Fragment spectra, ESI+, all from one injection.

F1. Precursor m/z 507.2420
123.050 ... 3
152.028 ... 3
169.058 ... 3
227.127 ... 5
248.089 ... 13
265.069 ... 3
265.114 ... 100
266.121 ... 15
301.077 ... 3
Best ion formula, uncertain: C22H36N4NaO8+. Likely class: Carboxylic acids and derivatives. Retention 119 s.
Fragment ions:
  248.089: C13H14NO4+
  266.121: C10H20NO7+

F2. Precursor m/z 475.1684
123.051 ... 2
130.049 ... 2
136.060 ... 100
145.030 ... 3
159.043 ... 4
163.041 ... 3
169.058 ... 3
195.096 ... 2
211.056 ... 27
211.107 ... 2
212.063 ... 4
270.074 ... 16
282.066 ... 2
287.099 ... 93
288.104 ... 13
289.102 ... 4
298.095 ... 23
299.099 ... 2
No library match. Candidate ion formulas, none certain: C23H27N2O9+ (97% of fragment height). Retention 60 s.

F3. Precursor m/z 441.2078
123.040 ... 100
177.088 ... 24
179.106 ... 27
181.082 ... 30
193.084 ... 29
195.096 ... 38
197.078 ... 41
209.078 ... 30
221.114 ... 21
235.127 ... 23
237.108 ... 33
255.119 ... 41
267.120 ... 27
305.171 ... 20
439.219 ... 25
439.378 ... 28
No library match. Candidate ion formulas, none certain: C20H34NaO9+ (89% of fragment height). Retention 579 s.

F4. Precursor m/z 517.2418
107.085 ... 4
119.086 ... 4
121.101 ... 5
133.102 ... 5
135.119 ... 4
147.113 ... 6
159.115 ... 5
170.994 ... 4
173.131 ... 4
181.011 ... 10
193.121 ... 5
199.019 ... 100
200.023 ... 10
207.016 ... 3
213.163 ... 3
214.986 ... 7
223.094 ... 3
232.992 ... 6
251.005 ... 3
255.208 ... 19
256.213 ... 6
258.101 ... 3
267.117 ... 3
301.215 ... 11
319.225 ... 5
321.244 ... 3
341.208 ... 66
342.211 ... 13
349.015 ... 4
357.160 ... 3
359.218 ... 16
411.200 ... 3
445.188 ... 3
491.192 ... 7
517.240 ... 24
Best ion formula, uncertain: C26H38NaO9+. This ion alone may not settle the call. Retention 298 s.
Fragment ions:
  121.101: C9H13+
  159.115: C12H15+
  193.121: C12H17O2+
  199.019: C6H8NaO6+
  232.992: C7H5O9+
  255.208: C19H27+
  301.215: C20H29O2+
  319.225: C20H31O3+ loss of C6H7NaO6
  517.240: C26H38NaO9+ (precursor)

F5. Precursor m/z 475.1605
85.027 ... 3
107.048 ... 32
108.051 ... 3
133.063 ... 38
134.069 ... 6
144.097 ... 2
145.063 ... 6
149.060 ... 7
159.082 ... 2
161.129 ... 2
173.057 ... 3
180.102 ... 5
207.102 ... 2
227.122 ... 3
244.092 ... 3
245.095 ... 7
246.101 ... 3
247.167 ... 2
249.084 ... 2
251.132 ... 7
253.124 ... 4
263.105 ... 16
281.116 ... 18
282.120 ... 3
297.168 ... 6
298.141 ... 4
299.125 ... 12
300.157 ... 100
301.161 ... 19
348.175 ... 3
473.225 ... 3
Best ion formula, uncertain: C24H27O10+. This ion alone may not settle the call. Retention 224 s.

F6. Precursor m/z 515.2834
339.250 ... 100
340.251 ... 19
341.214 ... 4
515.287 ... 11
Best ion formula, uncertain: C24H44NaO10+. This ion alone may not settle the call. Retention 317 s.

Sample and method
Organism or sample type: Homo sapiens
MS platform: maXis
Treatment: storage in freezer for 3 months
Material: urine
Study: Urine Storage Study 5.16.22
Tags: Human, Urine, Metabolomics, Storage Study
